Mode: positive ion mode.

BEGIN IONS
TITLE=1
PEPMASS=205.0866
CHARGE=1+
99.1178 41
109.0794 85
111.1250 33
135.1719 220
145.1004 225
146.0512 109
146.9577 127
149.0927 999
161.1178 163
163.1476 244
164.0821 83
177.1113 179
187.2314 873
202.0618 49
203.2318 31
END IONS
Best ion formula, uncertain: C12H13O3+. This scan alone may not settle the call. Much of the strong signal is not assigned to this ion. Eluted at 12.5 min.

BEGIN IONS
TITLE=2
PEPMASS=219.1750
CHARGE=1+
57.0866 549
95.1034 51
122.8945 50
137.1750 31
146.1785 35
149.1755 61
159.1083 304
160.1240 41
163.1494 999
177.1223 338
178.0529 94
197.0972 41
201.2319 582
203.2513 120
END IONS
Best ion formula, uncertain: C15H23O+. This scan alone may not settle the call. Eluted at 12.5 min.

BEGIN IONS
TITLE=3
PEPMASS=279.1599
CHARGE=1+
149.0238 999 C8H5O3+ (loss of C8H18O)
END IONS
[M+H]+ of C16H22O4; a weak lead is Dibutyl phthalate, CCCCOC(=O)c1ccccc1C(=O)OCCCC or something close to it. Eluted at 12.6 min.
Candidates for C16H22O4 [M+H]+, with the chance of each: Dibutyl phthalate, CCCCOC(=O)c1ccccc1C(=O)OCCCC: 51%; Diisobutyl phthalate, CC(C)COC(=O)c1ccccc1C(=O)OCC(C)C: 7%; MEHP, CCCCC(CC)COC(=O)c1ccccc1C(=O)O: 5%; none of these: 37%

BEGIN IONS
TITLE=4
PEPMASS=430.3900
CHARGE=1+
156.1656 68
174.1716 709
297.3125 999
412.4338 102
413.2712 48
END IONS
Composition C25H52NO4+; not identified further. This scan alone may not settle the call. Eluted at 12.6 min.

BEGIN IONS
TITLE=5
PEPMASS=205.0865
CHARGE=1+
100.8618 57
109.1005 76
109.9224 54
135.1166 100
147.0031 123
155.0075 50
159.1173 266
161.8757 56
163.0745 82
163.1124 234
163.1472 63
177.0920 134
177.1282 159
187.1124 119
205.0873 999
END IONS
Best ion formula, uncertain: C12H13O3+. This scan alone may not settle the call. Eluted at 12.6 min.

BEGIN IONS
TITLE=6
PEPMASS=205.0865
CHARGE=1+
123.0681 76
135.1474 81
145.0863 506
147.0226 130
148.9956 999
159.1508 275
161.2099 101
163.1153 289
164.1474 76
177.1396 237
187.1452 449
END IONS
Best ion formula, uncertain: C12H13O3+. This scan alone may not settle the call. Much of the strong signal is not assigned to this ion. Eluted at 12.7 min.

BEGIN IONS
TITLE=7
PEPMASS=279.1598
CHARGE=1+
149.0238 999 C8H5O3+ (loss of C8H18O)
279.1573 122 C16H23O4+ precursor
END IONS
[M+H]+ of C16H22O4; a weak lead is Dibutyl phthalate, CCCCOC(=O)c1ccccc1C(=O)OCCCC or something close to it. Class: Benzene and substituted derivatives. Eluted at 12.9 min.
Candidates for C16H22O4 [M+H]+, with the chance of each: Dibutyl phthalate, CCCCOC(=O)c1ccccc1C(=O)OCCCC: 52%; Diisobutyl phthalate, CC(C)COC(=O)c1ccccc1C(=O)OCC(C)C: 6%; Octyl hydrogen phthalate, CCCCCCCCOC(=O)c1ccccc1C(=O)O: 5%; none of these: 37%

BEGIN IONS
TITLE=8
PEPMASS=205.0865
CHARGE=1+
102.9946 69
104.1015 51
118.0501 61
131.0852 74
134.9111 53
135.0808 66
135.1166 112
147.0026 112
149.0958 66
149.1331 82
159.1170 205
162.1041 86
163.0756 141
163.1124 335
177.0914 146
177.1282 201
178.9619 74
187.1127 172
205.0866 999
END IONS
Best ion formula, uncertain: C12H13O3+. This scan alone may not settle the call. Eluted at 12.9 min.

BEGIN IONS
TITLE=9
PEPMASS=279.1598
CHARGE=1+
149.0238 999 C8H5O3+ (loss of C8H18O)
279.1581 102 C16H23O4+ precursor
END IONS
C16H23O4+; most likely C16H22O4 as [M+H]+. No structure assigned. Class: Benzene and substituted derivatives. Eluted at 13.0 min.
Candidates for C16H22O4 [M+H]+, with the chance of each: Dibutyl phthalate, CCCCOC(=O)c1ccccc1C(=O)OCCCC: 30%; Diisobutyl phthalate, CC(C)COC(=O)c1ccccc1C(=O)OCC(C)C: 8%; MEHP, CCCCC(CC)COC(=O)c1ccccc1C(=O)O: 5%; Octyl hydrogen phthalate, CCCCCCCCOC(=O)c1ccccc1C(=O)O: 5%; none of these: 52%

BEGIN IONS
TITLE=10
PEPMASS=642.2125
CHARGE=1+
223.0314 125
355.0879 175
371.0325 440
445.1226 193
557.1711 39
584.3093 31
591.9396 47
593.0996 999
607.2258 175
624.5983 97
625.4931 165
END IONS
Reads as siloxane background ion. This scan alone may not settle the call. Eluted at 13.1 min.

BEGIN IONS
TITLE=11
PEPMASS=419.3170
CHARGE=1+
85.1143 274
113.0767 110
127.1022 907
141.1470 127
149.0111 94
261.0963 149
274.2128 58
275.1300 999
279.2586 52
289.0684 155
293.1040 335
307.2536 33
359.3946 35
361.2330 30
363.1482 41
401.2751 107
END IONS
Composition C26H43O4+; not identified further. This scan alone may not settle the call. Much of the strong signal is not assigned to this ion. Eluted at 13.2 min.

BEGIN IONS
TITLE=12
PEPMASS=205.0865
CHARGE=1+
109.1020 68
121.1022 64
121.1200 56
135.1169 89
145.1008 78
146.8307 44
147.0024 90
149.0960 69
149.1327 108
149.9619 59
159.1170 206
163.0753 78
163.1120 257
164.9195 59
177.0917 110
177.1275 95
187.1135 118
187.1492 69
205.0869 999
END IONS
Best ion formula, uncertain: C12H13O3+. This scan alone may not settle the call. Eluted at 13.2 min.

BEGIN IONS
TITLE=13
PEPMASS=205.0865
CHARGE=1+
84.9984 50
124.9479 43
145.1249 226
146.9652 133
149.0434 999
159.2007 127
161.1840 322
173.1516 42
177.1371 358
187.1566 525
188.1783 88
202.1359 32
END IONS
Best ion formula, uncertain: C12H13O3+. This scan alone may not settle the call. Much of the strong signal is not assigned to this ion. Eluted at 13.2 min.

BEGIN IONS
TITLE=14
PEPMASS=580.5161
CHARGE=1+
133.0863 999
151.0970 31
177.1126 289
184.0738 38
195.1233 87 C8H19O5+
239.1496 104 C10H23O6+
283.1757 444 C12H27O7+
END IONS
C32H70NO7+; most likely C32H66O7 as [M+NH4]+. No structure assigned. Eluted at 13.2 min.
Candidates for C32H66O7 [M+NH4]+, with the chance of each: CCCCCCCCCCOCCOCCOCCOCCOCCOCCOCCCCCCCCCC: 28%; CCCCCCCCCCCCCCCCCCCCOCCOCCOCCOCCOCCOCCO (in silico): 6%; none of these: 66%

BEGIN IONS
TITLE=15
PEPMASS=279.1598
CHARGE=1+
149.0238 999 C8H5O3+ (loss of C8H18O)
279.1583 119 C16H23O4+ precursor
END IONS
C16H23O4+; most likely C16H22O4 as [M+H]+. No structure assigned. Class: Benzene and substituted derivatives. Eluted at 13.3 min.
Candidates for C16H22O4 [M+H]+, with the chance of each: Octyl hydrogen phthalate, CCCCCCCCOC(=O)c1ccccc1C(=O)O: 28%; Dibutyl phthalate, CCCCOC(=O)c1ccccc1C(=O)OCCCC: 7%; Diisobutyl phthalate, CC(C)COC(=O)c1ccccc1C(=O)OCC(C)C: 6%; none of these: 59%

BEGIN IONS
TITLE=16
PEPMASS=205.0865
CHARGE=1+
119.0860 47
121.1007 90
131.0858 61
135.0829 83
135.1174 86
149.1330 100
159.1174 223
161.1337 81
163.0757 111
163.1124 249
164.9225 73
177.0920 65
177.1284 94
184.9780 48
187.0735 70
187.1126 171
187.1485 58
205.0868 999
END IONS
Best ion formula, uncertain: C12H13O3+. This scan alone may not settle the call. Eluted at 13.4 min.

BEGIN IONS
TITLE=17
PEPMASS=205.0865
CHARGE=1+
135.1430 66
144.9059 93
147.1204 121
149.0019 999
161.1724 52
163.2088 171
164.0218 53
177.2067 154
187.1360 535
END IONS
Best ion formula, uncertain: C12H13O3+. This scan alone may not settle the call. Much of the strong signal is not assigned to this ion. Eluted at 13.4 min.

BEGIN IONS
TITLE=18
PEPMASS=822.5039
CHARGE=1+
164.0074 51 C4H3N3NaO3+
219.1753 117 C15H23O+
241.1573 26 C15H22NaO+
245.1525 23
270.1842 17 C16H25NNaO+
282.1478 26 C16H21NNaO2+
325.1539 54
327.1699 11
330.1075 10
368.1598 216
370.1756 27
382.1756 42
386.1705 141
548.2764 14
586.3279 311
588.3431 16
601.3521 48
604.3386 136
765.4357 25
766.4444 72 C44H61N3NaO7+ (loss of C4H8)
822.5065 999 C48H69N3NaO7+ precursor
END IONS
C48H69N3NaO7+; most likely C48H69N3O7 as [M+Na]+. No structure assigned. Eluted at 13.5 min.
Candidates for C48H69N3O7 [M+Na]+, with the chance of each: CC(C)(C)c1cc(Cn2c(=O)n(Cc3cc(C(C)(C)C)c(O)c(C(C)(C)C)c3)c(=O)n(Cc3cc(C(C)(C)C)c(O)c(C(C)(C)CO)c3)c2=O)cc(C(C)(C)C)c1O (in silico): 7%; CC(C)(C)c1cc(Cn2c(=O)n(Cc3cc(C(C)(C)C)c(O)c(C(C)(C)C)c3)c(=O)n(C(O)c3cc(C(C)(C)C)c(O)c(C(C)(C)C)c3)c2=O)cc(C(C)(C)C)c1O (in silico): 4%; CC(C)(C)c1cc(Cn2c(=O)n(Cc3cc(C(C)(C)C)c(O)c(C(C)(C)C)c3)c(=O)n(Cc3cc(C(C)(C)C)c(O)c(C(C)(C)C)c3O)c2=O)cc(C(C)(C)C)c1O (in silico): 4%; none of these: 85%

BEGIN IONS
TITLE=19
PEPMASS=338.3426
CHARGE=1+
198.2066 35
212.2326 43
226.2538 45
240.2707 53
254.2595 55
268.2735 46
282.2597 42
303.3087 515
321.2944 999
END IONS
Composition C22H44NO+; not identified further. This scan alone may not settle the call. Much of the strong signal is not assigned to this ion. Eluted at 13.7 min.

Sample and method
Species: Homo sapiens
Mass spectrometer: LTQ Velos ETD
Material: cerebrospinal fluid
Method: LC-MS/MS lipidomics, positive mode
Clinical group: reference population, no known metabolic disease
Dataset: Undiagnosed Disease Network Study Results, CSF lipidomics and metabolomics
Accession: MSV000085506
